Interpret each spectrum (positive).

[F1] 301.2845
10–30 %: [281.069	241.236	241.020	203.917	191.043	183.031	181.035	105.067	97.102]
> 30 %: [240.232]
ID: Ion formula probably C17H37N2O2+. This scan alone may not settle the call. Much of the strong signal is not assigned to this ion. It comes off at 5.3 min.

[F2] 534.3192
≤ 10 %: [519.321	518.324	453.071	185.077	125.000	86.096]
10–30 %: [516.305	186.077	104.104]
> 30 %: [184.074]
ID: Tentatively the lipid PC 18:2 (C26H48NO8P, [M+H]+). (p = 0.61). It comes off at 5.4 min.
Fragment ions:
- 86.096 C5H12N+
- 125.000 C2H6O4P+
- 516.305 C26H47NO7P+ (loss of H2O)

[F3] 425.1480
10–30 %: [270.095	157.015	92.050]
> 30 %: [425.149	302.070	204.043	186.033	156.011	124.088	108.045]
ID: Ion formula probably C18H25N4O6S+. (p = 0.72). It comes off at 2.6 min.
Possible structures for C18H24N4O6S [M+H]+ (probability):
- Cc1cc(C)nc(NS(=O)(=O)c2ccc(NC3OC(C)C(O)C(O)C3O)cc2)n1 (in silico) 0.15
- something else 0.85
Fragment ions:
- 92.050 C6H6N+
- 108.045 C6H6NO+
- 156.011 C6H6NO2S+
- 302.070 C12H16NO6S+ (loss of C6H9N3)
- 425.149 C18H25N4O6S+ precursor

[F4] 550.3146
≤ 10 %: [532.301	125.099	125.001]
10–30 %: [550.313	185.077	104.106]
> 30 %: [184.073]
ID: C26H49NO9P+; most likely C26H48NO9P as [M+H]+. No structure assigned. (p = 0.83). It comes off at 5.1 min.
Fragment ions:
- 104.106 C5H14NO+
- 125.001 C2H6O4P+
- 532.301 C26H47NO8P+ (loss of H2O)
- 550.313 C26H49NO9P+ precursor

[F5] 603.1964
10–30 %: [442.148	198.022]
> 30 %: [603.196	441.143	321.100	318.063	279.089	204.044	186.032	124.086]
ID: Tentatively Cc1cc(C)nc(NS(=O)(=O)c2ccc(NC3OC(CO)C(OC4OC(CO)C(O)C(O)C4O)C(O)C3O)cc2)n1 or a related isomer (C24H34N4O12S, [M+H]+). Likely class: Benzene and substituted derivatives. (p = 0.63). It comes off at 0.8 min.
Possible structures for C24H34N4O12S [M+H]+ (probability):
- Cc1cc(C)nc(NS(=O)(=O)c2ccc(NC3OC(CO)C(OC4OC(CO)C(O)C(O)C4O)C(O)C3O)cc2)n1 0.63
- something else 0.37
Fragment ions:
- 124.086 C6H10N3+
- 441.143 C18H25N4O7S+ (loss of C6H10O5)
- 603.196 C24H35N4O12S+ precursor

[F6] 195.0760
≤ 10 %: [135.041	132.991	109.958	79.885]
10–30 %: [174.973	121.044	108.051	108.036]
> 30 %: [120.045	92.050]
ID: Tentatively 4-Aminohippuric acid, Nc1ccc(C(=O)NCC(=O)O)cc1 (C9H10N2O3, [M+H]+). Likely class: Benzene and substituted derivatives. (p = 0.58). It comes off at 0.7 min.
Possible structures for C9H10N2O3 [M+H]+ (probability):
- 4-Aminohippuric acid, Nc1ccc(C(=O)NCC(=O)O)cc1 0.58
- 4-pyridylacetylglycine, O=C(O)CNC(=O)Cc1ccncc1 0.04
- Cc1ccnc(C(=O)OC(=O)CN)c1 0.04
- something else 0.34
Fragment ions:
- 92.050 C6H6N+ (loss of C3H5NO3)
- 120.045 C7H6NO+ (loss of C2H5NO2)

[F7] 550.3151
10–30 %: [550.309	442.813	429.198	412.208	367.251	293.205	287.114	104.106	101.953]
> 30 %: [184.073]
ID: C26H49NO9P+; most likely C26H48NO9P as [M+H]+. No structure assigned. Likely class: Glycerophospholipids. This scan alone may not settle the call. (p = 0.82). It comes off at 5.0 min.
Fragment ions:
- 104.106 C5H14NO+
- 184.073 C5H15NO4P+
- 412.208 C17H35NO8P+ (loss of C9H14O)
- 550.309 C26H49NO9P+ precursor

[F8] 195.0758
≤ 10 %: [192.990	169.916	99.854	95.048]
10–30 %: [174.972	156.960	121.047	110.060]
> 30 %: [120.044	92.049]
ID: Tentatively 4-Aminohippuric acid, Nc1ccc(C(=O)NCC(=O)O)cc1 (C9H10N2O3, [M+H]+). (p = 0.58). It comes off at 0.7 min.
Possible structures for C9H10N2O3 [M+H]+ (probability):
- 4-Aminohippuric acid, Nc1ccc(C(=O)NCC(=O)O)cc1 0.58
- Cc1ccnc(C(=O)OC(=O)CN)c1 0.20
- 2-[(3-aminobenzoyl)amino]acetic acid, Nc1cccc(C(=O)NCC(=O)O)c1 0.04
- something else 0.18
Fragment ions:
- 92.049 C6H6N+ (loss of C3H5NO3)
- 95.048 C6H7O+ (loss of C3H4N2O2)
- 110.060 C6H8NO+ (loss of C3H3NO2)
- 120.044 C7H6NO+ (loss of C2H5NO2)

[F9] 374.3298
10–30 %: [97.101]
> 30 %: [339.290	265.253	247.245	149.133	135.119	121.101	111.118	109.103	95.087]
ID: Composition C21H44NO4+; not identified further. Likely class: Glycerolipids. (p = 1.00). It comes off at 8.1 min.
Fragment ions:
- 95.087 C7H11+
- 97.101 C7H13+
- 111.118 C8H15+
- 121.101 C9H13+
- 149.133 C11H17+
- 265.253 C18H33O+ (loss of C3H11NO3)
- 339.290 C21H39O3+ (loss of H2O + NH3)

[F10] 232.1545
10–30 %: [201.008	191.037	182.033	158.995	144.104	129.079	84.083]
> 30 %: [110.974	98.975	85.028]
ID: Ion formula probably C11H22NO4+. Much of the strong signal is not assigned to this ion. It comes off at 0.7 min.

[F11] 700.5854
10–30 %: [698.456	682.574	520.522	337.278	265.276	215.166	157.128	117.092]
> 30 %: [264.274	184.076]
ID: Neutral losses: H2O to 682.574, C6H12O6 to 520.522. It comes off at 9.8 min.

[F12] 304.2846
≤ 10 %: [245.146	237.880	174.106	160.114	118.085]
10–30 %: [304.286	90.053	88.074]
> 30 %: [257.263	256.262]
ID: Ion formula probably C17H38NO3+. (p = 0.77). It comes off at 5.7 min.
Fragment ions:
- 88.074 C4H10NO+
- 90.053 C3H8NO2+
- 118.085 C5H12NO2+ (loss of C12H26O)
- 256.262 C16H34NO+ (loss of CH4O2)
- 304.286 C17H38NO3+ precursor

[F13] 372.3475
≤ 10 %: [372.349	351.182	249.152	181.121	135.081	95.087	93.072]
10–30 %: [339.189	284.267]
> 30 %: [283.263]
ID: Ion formula probably C22H46NO3+. (p = 0.70). It comes off at 6.9 min.
Possible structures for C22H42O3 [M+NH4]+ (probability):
- 3-hydroxybutyl (Z)-octadec-9-enoate, CCCCCCCCC=CCCCCCCCC(=O)OCCC(C)O 0.05
- 4-hydroxybutyl (Z)-octadec-9-enoate, CCCCCCCCC=CCCCCCCCC(=O)OCCCCO 0.05
- something else 0.90
Fragment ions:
- 135.081 C9H11O+
- 181.121 C11H17O2+ (loss of C11H29NO)
- 283.263 C18H35O2+ (loss of C4H11NO)
- 372.349 C22H46NO3+ precursor

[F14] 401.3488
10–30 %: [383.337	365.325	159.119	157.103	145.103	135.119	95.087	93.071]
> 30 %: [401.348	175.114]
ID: Neutral losses: H2O to 383.337, 2 H2O to 365.325. Fragments with one fitting formula: 95.087 C7H11+, 93.071 C7H9+. It comes off at 8.9 min.

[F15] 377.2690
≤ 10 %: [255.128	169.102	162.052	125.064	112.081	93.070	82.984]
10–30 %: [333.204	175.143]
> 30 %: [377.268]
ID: Ion formula probably C23H37O4+. It comes off at 7.6 min.

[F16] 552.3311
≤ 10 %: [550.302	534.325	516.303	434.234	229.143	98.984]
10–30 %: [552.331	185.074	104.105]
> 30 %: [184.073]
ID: Ion formula probably C26H51NO9P+. This scan alone may not settle the call. (p = 0.84). It comes off at 4.8 min.
Fragment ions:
- 98.984 H4O4P+
- 104.105 C5H14NO+
- 184.073 C5H15NO4P+
- 229.143 C12H21O4+
- 516.303 C26H47NO7P+ (loss of 2 H2O)
- 552.331 C26H51NO9P+ precursor

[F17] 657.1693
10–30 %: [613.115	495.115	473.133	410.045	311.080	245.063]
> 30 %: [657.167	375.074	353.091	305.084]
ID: Tentatively COc1cc(NS(=O)(=O)c2ccc(NC3OC(CO)C(OC4OC(CO)C(O)C(O)C4O)C(O)C3O)cc2)nc(OC)n1 or a related isomer (C24H34N4O14S, [M+Na]+). Another ion of the same compound would help confirm this. (p = 0.65). It comes off at 3.1 min.
Fragment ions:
- 495.115 C18H24N4NaO9S+ (loss of C6H10O5)
- 657.167 C24H34N4NaO14S+ precursor

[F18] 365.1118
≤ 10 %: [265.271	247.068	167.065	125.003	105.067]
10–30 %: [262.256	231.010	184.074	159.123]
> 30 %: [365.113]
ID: Not annotated. It comes off at 8.9 min.

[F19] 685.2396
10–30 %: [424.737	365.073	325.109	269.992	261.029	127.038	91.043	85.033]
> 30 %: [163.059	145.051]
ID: Ion formula probably C24H45O22+. (p = 0.80). It comes off at 1.2 min.
Fragment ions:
- 127.038 C6H7O3+
- 145.051 C6H9O4+
- 163.059 C6H11O5+
- 365.073 C13H17O12+

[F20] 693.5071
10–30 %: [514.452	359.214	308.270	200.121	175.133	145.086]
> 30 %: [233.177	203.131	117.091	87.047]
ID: Unassigned. It comes off at 9.3 min.

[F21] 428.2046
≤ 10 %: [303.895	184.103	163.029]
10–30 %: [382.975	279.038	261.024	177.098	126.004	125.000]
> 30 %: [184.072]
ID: Tentatively the lipid LPC 9:1;O2 (C17H34NO9P, [M+H]+). This scan alone may not settle the call. (p = 0.66). It comes off at 2.9 min.
Fragment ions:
- 125.000 C2H6O4P+
- 126.004 CH4NO6+
- 184.072 C5H15NO4P+

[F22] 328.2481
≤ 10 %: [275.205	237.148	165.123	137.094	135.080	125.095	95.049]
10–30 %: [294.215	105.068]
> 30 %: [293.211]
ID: Composition C18H34NO4+; not identified further. This scan alone may not settle the call. (p = 0.92). It comes off at 6.3 min.
Fragment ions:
- 95.049 C6H7O+
- 125.095 C8H13O+
- 135.080 C9H11O+ (loss of C9H23NO3)
- 293.211 C18H29O3+ (loss of H2O + NH3)

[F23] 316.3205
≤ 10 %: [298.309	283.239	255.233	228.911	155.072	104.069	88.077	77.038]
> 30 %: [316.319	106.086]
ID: Ion formula probably C19H42NO2+. This scan alone may not settle the call. (p = 0.83). It comes off at 6.1 min.
Possible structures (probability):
- FA 19:0, CCCCCCCCCCCCCCCCCCC(=O)O as [M+NH4]+ 0.28
- Methyl stearate, CCCCCCCCCCCCCCCCCC(=O)OC as [M+NH4]+ 0.06
- 2-[2-hydroxyethyl(pentadecyl)amino]ethanol, CCCCCCCCCCCCCCCN(CCO)CCO as [M+H]+ 0.03
- something else 0.63
Fragment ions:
- 88.077 C4H10NO+
- 104.069 C4H10NO2+
- 106.086 C4H12NO2+
- 298.309 C19H40NO+ (loss of H2O)
- 316.319 C19H42NO2+ precursor

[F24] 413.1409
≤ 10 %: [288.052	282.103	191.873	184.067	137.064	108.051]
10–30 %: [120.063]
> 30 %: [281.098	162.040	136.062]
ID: Tentatively N6-Threonylcarbamoyladenosine, CC(O)C(NC(=O)Nc1ncnc2c1ncn2C1OC(CO)C(O)C1O)C(=O)O (C15H20N6O8, [M+H]+). (p = 0.67). It comes off at 2.1 min.
Possible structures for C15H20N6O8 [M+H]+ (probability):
- N6-Threonylcarbamoyladenosine, CC(O)C(NC(=O)Nc1ncnc2c1ncn2C1OC(CO)C(O)C1O)C(=O)O 0.67
- CC(O)C(NC(=O)Nc1ncnc2c1ncn2C1(CO)OCC(O)C1O)C(=O)O 0.06
- CC(O)C(NC(=O)Nc1ncnc2c1ncn2C1(O)COC(CO)C1O)C(=O)O 0.04
- CC(O)C(NC(=O)Nc1nc2cncnc2n1C1OC(CO)C(O)C1O)C(=O)O 0.03
- something else 0.20

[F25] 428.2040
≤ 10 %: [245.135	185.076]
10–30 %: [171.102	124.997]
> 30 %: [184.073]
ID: Tentatively the lipid LPC 9:1;O2 (C17H34NO9P, [M+H]+). (p = 0.65). It comes off at 2.9 min.
Fragment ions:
- 171.102 C9H15O3+
- 184.073 C5H15NO4P+

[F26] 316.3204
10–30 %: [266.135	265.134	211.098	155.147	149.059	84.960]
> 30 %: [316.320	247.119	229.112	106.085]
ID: Ion formula probably C19H42NO2+. This scan alone may not settle the call. It comes off at 6.1 min.

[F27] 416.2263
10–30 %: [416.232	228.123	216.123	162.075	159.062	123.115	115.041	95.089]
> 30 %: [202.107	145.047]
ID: C20H34NO8+; most likely C20H33NO8 as [M+H]+. No structure assigned. This scan alone may not settle the call. (p = 0.92). It comes off at 3.0 min.
Possible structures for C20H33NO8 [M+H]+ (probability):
- COC(=O)CCC(=O)OCCN1C(C)(C)CC(OC(=O)CCC(=O)O)CC1(C)C (in silico) 0.16
- something else 0.84
Fragment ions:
- 162.075 C6H12NO4+
- 202.107 C9H16NO4+
- 216.123 C10H18NO4+
- 228.123 C11H18NO4+ (loss of C9H16O4)
- 416.232 C20H34NO8+ precursor

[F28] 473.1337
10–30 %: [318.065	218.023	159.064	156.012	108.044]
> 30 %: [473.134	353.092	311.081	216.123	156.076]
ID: C18H25N4O9S+; most likely C18H24N4O9S as [M+H]+. No structure assigned. Likely class: Benzene and substituted derivatives. This scan alone may not settle the call. (p = 0.93). It comes off at 3.1 min.
Possible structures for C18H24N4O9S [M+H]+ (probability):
- COc1cc(NS(=O)(=O)c2ccc(NC3OC(CO)C(O)C(O)C3O)cc2)nc(OC)n1 (in silico) 0.16
- something else 0.84
Fragment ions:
- 108.044 C6H6NO+
- 156.076 C6H10N3O2+
- 159.064 C7H11O4+
- 216.123 C10H18NO4+
- 311.081 C12H15N4O4S+ (loss of C6H10O5)
- 318.065 C12H16NO7S+ (loss of C6H9N3O2)
- 473.134 C18H25N4O9S+ precursor

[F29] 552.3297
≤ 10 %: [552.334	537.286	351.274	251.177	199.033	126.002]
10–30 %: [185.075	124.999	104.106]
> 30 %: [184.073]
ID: Ion formula probably C26H51NO9P+. (p = 0.54). It comes off at 4.9 min.
Fragment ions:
- 104.106 C5H14NO+
- 124.999 C2H6O4P+
- 184.073 C5H15NO4P+
- 351.274 C18H39O6+
- 552.334 C26H51NO9P+ precursor

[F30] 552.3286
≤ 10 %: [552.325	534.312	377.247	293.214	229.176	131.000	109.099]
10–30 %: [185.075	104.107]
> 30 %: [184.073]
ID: Ion formula probably C26H51NO9P+. (p = 0.55). It comes off at 4.9 min.
Fragment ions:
- 104.107 C5H14NO+
- 109.099 C8H13+
- 184.073 C5H15NO4P+
- 377.247 C19H38O5P+ (loss of C7H13NO4)
- 552.325 C26H51NO9P+ precursor

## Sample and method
Sample origin: Homo sapiens
Acquired on: maXis
Preparation in this study: Breast milk extracted with methanol or ethanol at 50% or 80%; C18 RP-UHPLC on Bruker maXis Impact, positive-mode LC-MS/MS.
Material: breast milk
Extract: 80% methanol
Method: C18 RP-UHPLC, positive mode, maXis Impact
Study: Breast Milk metabolomics - Solvent Screen - take 2
Accession: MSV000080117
